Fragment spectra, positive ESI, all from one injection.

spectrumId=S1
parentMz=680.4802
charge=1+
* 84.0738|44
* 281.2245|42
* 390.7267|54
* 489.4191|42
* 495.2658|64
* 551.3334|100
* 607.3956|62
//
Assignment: Ion formula probably C42H67NO4P+. A better scan would help confirm this. It comes off at 24.0 min. Collision energy 30.

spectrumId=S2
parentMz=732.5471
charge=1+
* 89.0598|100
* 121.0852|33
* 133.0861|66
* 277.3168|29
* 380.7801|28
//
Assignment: Ion C36H78NO13+, likely [M+NH4]+ of C36H74O13; structure open. It comes off at 24.0 min. Collision energy 30.
Peaks:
- 89.0598: C4H9O2+
- 121.0852: C5H13O3+
- 133.0861: C6H13O3+
Possible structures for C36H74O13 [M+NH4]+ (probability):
- CCCCCCCCCCCCOCCOCCOCCOCCOCCOCCOCCOCCOCCOCCOCCOCCO 26%
- something else 74%

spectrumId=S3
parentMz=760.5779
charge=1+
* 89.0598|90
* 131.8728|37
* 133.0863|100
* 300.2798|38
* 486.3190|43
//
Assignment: Ion C38H82NO13+, likely [M+NH4]+ of C38H78O13; structure open. It comes off at 24.0 min. Collision energy 30.
Peaks:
- 89.0598: C4H9O2+
- 133.0863: C6H13O3+
- 300.2798: C22H36+•
Possible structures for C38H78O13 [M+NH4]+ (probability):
- CCCCCCCCCCCCCCOCCOCCOCCOCCOCCOCCOCCOCCOCCOCCOCCOCCO 18%
- CCCCCCCCOCCOCCOCCOCCOCCOCCOCCOCCOCCOCCOCCOCCOCCCCCC 5%
- CCCCCCCOCCOCCOCCOCCOCCOCCOCCOCCOCCOCCOCCOCCOCCCCCCC 5%
- something else 72%

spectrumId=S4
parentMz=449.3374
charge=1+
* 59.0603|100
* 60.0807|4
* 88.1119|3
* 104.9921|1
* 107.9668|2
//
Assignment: Ion formula probably C26H45N2O4+. A better scan would help confirm this. It comes off at 24.0 min. Collision energy 30.
Peaks:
- 59.0603: C2H7N2+

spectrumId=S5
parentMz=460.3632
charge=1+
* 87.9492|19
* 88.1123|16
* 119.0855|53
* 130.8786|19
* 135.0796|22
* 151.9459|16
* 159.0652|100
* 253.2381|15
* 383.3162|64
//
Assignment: Ion formula probably C25H50NO6+. It comes off at 24.0 min. Collision energy 30.
Peaks:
- 119.0855: C9H11+
- 135.0796: C9H11O+
- 159.0652: C7H11O4+

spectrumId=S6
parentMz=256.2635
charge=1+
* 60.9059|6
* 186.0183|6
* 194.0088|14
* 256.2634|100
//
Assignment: Ion formula probably C16H34NO+. A better scan would help confirm this. It comes off at 24.0 min. Collision energy 30.

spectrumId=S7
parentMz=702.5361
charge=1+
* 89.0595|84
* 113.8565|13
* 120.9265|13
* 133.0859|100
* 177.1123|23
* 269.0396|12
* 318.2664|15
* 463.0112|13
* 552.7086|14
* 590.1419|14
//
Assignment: Ion formula probably C35H76NO12+. A better scan would help confirm this. It comes off at 24.0 min. Collision energy 30.
Peaks:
- 89.0595: C4H9O2+
- 133.0859: C6H13O3+
- 177.1123: C8H17O4+

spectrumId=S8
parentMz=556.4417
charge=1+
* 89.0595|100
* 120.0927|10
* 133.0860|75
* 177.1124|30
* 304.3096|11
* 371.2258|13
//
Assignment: Likely Octaethylene glycol monododecyl ether, CCCCCCCCCCCCOCCOCCOCCOCCOCCOCCOCCOCCO or a close isomer (C28H58O9, [M+NH4]+). It comes off at 24.0 min. Collision energy 30.
Peaks:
- 89.0595: C4H9O2+
- 133.0860: C6H13O3+
- 177.1124: C8H17O4+
Possible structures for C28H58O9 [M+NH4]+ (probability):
- Octaethylene glycol monododecyl ether, CCCCCCCCCCCCOCCOCCOCCOCCOCCOCCOCCOCCO 74%
- something else 26%

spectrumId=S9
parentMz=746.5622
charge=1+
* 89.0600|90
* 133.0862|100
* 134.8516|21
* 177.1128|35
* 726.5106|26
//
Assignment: Ion C37H80NO13+, likely [M+NH4]+ of C37H76O13; structure open. It comes off at 24.0 min. Collision energy 30.
Peaks:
- 89.0600: C4H9O2+
- 133.0862: C6H13O3+
- 177.1128: C8H17O4+
Possible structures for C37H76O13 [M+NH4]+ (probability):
- CCCCCCCCCCCCCOCCOCCOCCOCCOCCOCCOCCOCCOCCOCCOCCOCCO 18%
- something else 82%

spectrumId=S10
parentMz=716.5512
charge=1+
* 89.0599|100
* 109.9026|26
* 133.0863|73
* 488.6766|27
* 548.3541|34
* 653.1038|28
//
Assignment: Ion C36H78NO12+, likely [M+NH4]+ of C36H74O12; structure open. Likely class: Organooxygen compounds. A better scan would help confirm this. It comes off at 24.0 min. Collision energy 30.
Peaks:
- 89.0599: C4H9O2+
- 133.0863: C6H13O3+
Possible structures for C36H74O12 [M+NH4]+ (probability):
- CCCCCCCCCCCCCCOCCOCCOCCOCCOCCOCCOCCOCCOCCOCCOCCO 42%
- something else 58%

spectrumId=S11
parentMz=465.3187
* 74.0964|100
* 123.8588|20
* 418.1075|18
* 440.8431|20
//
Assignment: Ion formula C25H46NaO6+; adduct and structure open. Another ion of the same compound would help confirm this. Much of the strong signal is not assigned to this ion. The spectrum may be mixed. It comes off at 24.0 min. Collision energy 30.

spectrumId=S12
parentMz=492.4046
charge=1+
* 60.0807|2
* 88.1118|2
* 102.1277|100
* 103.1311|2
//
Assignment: Ion formula probably C30H54NO4+. It comes off at 24.0 min. Collision energy 30.
Peaks:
- 102.1277: C6H16N+

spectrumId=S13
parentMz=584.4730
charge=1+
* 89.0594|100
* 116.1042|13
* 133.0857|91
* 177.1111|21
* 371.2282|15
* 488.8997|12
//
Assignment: Tentatively CCCCCCCCCCCCCCOCCOCCOCCOCCOCCOCCOCCOCCO or a related isomer (C30H62O9, [M+NH4]+). Likely class: Organooxygen compounds. It comes off at 24.0 min. Collision energy 30.
Peaks:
- 89.0594: C4H9O2+
- 133.0857: C6H13O3+
- 177.1111: C8H17O4+
Possible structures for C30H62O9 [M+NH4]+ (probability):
- CCCCCCCCCCCCCCOCCOCCOCCOCCOCCOCCOCCOCCO 60%
- something else 40%

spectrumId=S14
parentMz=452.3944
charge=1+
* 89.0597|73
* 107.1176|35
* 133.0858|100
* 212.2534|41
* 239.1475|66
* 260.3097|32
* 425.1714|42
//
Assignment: Ion C24H54NO6+, likely [M+NH4]+ of C24H50O6; structure open. It comes off at 24.0 min. Collision energy 30.

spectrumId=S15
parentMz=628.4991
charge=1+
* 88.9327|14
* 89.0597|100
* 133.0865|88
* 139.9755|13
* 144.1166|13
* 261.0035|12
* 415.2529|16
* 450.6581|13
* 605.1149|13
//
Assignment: Ion formula probably C32H70NO10+. A better scan would help confirm this. It comes off at 24.0 min. Collision energy 30.
Peaks:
- 89.0597: C4H9O2+
- 133.0865: C6H13O3+
- 415.2529: C18H39O10+
Possible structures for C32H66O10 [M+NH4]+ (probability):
- CCCCCCCCCCCCCCOCCOCCOCCOCCOCCOCCOCCOCCOCCO 17%
- CCCCCCCCOCCOCCOCCOCCOCCOCCOCCOCCOCCOCCCCCC 4%
- CCCCCCCOCCOCCOCCOCCOCCOCCOCCOCCOCCOCCCCCCC 3%
- something else 76%

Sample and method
Species: Caenorhabditis elegans
MS platform: Thermo Orbitrap ID-X Tribrid
Method: positive mode lipidomics, C18
Material: whole worms (day 1 adults)
Time: day 1 adult
Medium: NGM plates with OP50, 51 mM NaCl
Genotype: osm-8(dr170) mutant
Run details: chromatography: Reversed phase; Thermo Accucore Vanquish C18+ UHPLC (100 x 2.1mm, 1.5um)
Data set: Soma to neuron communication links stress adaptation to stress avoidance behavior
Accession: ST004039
